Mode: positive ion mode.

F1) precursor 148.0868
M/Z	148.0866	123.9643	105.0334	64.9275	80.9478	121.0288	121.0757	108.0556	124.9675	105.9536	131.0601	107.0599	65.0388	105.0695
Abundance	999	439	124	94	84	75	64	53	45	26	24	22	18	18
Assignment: Best ion formula, uncertain: C8H10N3+. The call may need more than this one scan. Observed at 432 s.

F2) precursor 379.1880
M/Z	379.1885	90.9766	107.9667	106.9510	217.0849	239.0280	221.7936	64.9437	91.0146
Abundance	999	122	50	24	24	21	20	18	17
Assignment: Best ion formula, uncertain: C22H28NaO4+. Observed at 362 s.

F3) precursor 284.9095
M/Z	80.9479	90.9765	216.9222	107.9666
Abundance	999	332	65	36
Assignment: Reads as inorganic or metal-containing ion. Observed at 433 s.

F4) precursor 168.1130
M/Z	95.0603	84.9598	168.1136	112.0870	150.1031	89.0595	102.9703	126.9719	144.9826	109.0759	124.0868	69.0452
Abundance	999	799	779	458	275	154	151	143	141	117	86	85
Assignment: Tentatively N-[2-(1H-imidazol-5-yl)ethyl]propanamide, CCC(=O)NCCc1cnc[nH]1 or a related isomer (C8H13N3O, [M+H]+). This structure is predicted, not taken from a compound database. Observed at 496 s.
Structure candidates for C8H13N3O [M+H]+, most likely first: N-[2-(1H-imidazol-5-yl)ethyl]propanamide, CCC(=O)NCCc1cnc[nH]1 (in silico), p=0.57; OCC1CNCC1c1cnc[nH]1 (in silico), p=0.03; something else, p=0.40
Peak formulas, by exact mass: 69.0452 C3H5N2+ loss of C5H9NO; 95.0603 C5H7N2+ loss of C3H7NO; 109.0759 C6H9N2+ loss of C2H5NO; 112.0870 C5H10N3+ loss of C3H4O; 124.0868 C6H10N3+ loss of C2H4O; 150.1031 C8H12N3+ loss of H2O; 168.1136 C8H14N3O+ precursor

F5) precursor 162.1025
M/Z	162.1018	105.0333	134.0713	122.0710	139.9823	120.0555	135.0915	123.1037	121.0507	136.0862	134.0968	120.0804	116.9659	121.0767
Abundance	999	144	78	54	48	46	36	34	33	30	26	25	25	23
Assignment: Best ion formula, uncertain: C9H12N3+. The call may need more than this one scan. Observed at 421 s.

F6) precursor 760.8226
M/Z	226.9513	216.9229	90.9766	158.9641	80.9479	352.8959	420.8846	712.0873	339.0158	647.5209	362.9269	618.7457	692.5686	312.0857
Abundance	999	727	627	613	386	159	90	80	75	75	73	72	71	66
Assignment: Reads as salt cluster ion (C10H10O20ClNa12+). Observed at 450 s.

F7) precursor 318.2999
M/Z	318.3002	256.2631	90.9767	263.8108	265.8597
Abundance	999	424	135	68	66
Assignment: Ion C18H40NO3+, likely [M+H]+ of C18H39NO3; structure open. Class: Organonitrogen compounds. Observed at 301 s.
Peak formulas, by exact mass: 256.2631 C16H34NO+ loss of C2H6O2; 318.3002 C18H40NO3+ precursor

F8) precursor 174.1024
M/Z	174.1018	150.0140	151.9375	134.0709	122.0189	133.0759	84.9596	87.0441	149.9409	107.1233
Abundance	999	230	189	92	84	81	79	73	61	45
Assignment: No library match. No confident formula. Observed at 404 s.

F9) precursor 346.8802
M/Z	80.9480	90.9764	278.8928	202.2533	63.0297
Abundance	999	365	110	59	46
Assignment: Reads as inorganic or metal-containing ion. Observed at 304 s.

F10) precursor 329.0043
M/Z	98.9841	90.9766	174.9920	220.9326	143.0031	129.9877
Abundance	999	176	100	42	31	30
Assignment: Reads as inorganic or metal-containing ion. Observed at 314 s.

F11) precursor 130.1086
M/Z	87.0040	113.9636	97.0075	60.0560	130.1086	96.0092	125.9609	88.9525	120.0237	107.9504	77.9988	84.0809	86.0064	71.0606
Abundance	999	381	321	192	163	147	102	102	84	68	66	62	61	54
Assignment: Ion C4H12N5+, likely [M+H]+ of C4H11N5; structure open. Some main peaks are unassigned, so the spectrum may be mixed. Observed at 72 s.

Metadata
MS platform: Q Exactive
Run type: blank
Method: C18 RP UHPLC positive, Q Exactive
Data set: Neurogerm Core buffer-stored samples.
